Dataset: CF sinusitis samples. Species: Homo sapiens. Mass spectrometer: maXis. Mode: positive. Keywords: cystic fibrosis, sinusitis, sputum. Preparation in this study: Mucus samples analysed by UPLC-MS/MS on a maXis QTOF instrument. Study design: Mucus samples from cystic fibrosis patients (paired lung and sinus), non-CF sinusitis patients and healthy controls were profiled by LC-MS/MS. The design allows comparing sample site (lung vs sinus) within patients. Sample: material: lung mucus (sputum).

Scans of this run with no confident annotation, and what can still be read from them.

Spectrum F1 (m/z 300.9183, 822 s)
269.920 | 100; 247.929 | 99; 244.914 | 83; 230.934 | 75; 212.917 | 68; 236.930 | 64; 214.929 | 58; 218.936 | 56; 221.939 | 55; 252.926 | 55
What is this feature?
Likely inorganic or metal-containing ion.

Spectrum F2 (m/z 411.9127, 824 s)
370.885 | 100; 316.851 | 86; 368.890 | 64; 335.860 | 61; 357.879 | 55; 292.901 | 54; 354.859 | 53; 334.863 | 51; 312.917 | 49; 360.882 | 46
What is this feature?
Likely inorganic or metal-containing ion.

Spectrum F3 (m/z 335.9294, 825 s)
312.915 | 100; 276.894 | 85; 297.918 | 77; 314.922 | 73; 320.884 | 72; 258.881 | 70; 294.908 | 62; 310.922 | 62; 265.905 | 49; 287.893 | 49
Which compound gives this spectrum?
Likely inorganic or metal-containing ion.

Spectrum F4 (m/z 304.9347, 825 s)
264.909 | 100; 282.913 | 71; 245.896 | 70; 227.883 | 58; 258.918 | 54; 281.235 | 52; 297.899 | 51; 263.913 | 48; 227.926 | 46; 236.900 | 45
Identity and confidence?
Likely inorganic or metal-containing ion.

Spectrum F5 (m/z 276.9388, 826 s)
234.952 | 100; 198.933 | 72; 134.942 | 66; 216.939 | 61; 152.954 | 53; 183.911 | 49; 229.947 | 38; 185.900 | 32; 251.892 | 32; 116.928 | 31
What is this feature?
Likely inorganic or metal-containing ion.

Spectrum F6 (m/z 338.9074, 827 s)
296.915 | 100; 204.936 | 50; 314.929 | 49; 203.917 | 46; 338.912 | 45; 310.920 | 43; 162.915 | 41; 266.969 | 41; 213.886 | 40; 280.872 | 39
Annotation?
Likely inorganic or metal-containing ion.

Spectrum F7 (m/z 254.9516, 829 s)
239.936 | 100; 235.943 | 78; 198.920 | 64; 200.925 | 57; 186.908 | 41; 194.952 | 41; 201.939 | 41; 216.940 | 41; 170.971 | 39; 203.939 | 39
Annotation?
Likely inorganic or metal-containing ion.

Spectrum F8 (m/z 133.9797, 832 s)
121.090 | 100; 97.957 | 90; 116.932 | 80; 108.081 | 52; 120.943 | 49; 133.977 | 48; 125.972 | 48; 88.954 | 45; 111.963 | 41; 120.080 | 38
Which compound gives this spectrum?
Likely inorganic or metal-containing ion.
